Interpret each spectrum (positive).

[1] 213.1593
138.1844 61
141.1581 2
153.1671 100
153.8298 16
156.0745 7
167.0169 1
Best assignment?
Best ion formula, uncertain: C11H21N2O2+. Some main peaks are unassigned, so the spectrum may be mixed. RT 5183 s.

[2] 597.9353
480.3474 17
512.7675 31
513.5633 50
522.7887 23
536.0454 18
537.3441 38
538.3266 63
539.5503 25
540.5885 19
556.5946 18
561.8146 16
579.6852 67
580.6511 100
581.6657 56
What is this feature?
Likely inorganic or metal-containing ion. RT 5185 s.

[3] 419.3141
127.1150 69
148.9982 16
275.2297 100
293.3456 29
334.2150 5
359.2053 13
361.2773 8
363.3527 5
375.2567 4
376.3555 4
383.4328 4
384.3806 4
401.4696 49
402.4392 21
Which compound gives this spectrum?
Best ion formula, uncertain: C26H43O4+. Some main peaks are unassigned, so the spectrum may be mixed. RT 5214 s.

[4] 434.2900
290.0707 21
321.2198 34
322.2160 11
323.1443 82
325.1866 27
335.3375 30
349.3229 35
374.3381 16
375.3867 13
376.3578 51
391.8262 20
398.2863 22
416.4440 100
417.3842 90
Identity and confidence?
Best ion formula, uncertain: C25H40NO5+. Some main peaks are unassigned, so the spectrum may be mixed. RT 5218 s.

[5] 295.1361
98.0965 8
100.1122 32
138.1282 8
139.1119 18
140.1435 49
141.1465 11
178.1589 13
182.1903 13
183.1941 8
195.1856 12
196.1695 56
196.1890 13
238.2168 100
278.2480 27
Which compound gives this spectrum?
Low-mass fragments fit 100.1122 C6H14N+, 98.0965 C6H12N+. No formula scored well. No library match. RT 5229 s.

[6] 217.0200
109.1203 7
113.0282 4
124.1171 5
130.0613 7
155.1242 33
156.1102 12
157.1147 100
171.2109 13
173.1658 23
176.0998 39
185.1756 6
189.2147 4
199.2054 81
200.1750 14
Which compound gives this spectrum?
No formula scored well. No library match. RT 5244 s.

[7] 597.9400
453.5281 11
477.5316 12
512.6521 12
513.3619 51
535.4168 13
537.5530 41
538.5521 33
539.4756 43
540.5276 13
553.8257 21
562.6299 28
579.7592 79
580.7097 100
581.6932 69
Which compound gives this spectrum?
Likely inorganic or metal-containing ion. RT 5255 s.

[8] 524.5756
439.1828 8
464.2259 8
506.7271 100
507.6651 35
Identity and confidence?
Best ion formula, uncertain: C35H74NO+. RT 5266 s.

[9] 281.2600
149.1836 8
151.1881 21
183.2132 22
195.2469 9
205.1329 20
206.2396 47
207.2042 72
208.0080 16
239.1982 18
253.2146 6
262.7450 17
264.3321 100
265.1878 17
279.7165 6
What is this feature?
Best ion formula, uncertain: C17H33N2O+. This scan alone may not settle the call. Some main peaks are unassigned, so the spectrum may be mixed. RT 5281 s.

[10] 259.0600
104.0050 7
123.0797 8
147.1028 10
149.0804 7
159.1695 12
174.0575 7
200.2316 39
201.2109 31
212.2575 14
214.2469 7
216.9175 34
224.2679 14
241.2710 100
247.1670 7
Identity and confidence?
Best ion formula, uncertain: C14H11O5+. This scan alone may not settle the call. Some main peaks are unassigned, so the spectrum may be mixed. RT 5292 s.

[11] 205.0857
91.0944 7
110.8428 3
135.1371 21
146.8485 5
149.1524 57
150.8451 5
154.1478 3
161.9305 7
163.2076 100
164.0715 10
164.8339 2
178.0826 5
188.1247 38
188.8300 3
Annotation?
Best ion formula, uncertain: C12H13O3+. This scan alone may not settle the call. Some main peaks are unassigned, so the spectrum may be mixed. RT 5308 s.

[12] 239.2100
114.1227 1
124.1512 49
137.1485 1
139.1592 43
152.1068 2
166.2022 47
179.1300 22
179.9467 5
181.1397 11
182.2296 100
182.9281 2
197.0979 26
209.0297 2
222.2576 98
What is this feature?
Ion formula C14H27N2O+; adduct and structure open. This scan alone may not settle the call. Some main peaks are unassigned, so the spectrum may be mixed. RT 5308 s.

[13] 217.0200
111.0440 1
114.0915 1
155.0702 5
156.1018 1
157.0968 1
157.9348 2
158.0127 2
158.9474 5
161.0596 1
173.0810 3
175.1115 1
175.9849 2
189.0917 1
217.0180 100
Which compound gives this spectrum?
No formula scored well. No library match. RT 5314 s.

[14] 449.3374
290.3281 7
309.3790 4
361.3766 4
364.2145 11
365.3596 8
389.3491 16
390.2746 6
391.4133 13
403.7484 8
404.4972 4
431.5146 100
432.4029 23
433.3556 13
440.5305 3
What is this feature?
Best ion formula, uncertain: C26H45N2O4+. This scan alone may not settle the call. Some main peaks are unassigned, so the spectrum may be mixed. RT 5325 s.

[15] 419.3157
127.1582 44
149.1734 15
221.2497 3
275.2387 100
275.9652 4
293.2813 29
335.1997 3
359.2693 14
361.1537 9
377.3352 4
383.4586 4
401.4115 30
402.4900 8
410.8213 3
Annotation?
Best ion formula, uncertain: C26H43O4+. This scan alone may not settle the call. RT 5336 s.

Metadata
Source: Homo sapiens
MS platform: LTQ Orbitrap Velos
Sample metadata: material: primary human airway epithelial cells; treatment: icMERS-CoV infection; method: lipidomics LC-MS/MS positive mode, HSS T3 column, LTQ Orbitrap Velos; time: 12 h
Project: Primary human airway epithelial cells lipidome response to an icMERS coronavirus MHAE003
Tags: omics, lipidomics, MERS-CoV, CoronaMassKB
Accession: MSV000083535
